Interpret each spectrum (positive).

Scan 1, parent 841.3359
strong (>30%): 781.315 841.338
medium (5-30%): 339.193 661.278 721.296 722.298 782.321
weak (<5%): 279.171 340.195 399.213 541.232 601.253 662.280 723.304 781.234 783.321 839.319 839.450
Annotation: Mass differences fit C2H4O2 to 781.315, C6H12O6 to 661.278. Observed at 5.7 min.

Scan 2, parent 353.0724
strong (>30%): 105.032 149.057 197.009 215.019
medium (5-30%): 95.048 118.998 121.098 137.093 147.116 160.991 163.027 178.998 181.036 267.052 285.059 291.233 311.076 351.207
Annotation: Ranked ion formulas (unconfirmed): C13H13N4O8+ 0.25; C11H18N2O9P+ 0.08. Observed at 6.0 min.

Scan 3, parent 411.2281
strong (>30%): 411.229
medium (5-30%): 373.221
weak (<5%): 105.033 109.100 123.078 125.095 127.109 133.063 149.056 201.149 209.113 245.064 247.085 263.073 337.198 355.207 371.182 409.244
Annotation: No annotation. Observed at 6.1 min.

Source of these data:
Sample origin: Homo sapiens
Acquired on: impact
Preparation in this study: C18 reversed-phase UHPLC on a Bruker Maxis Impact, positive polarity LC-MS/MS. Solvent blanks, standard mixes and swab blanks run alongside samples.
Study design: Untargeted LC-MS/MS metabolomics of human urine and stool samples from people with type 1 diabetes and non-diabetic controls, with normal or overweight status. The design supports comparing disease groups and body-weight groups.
This injection: material: Stool; method: C18 RP-UHPLC, positive mode, Bruker Maxis Impact
Study: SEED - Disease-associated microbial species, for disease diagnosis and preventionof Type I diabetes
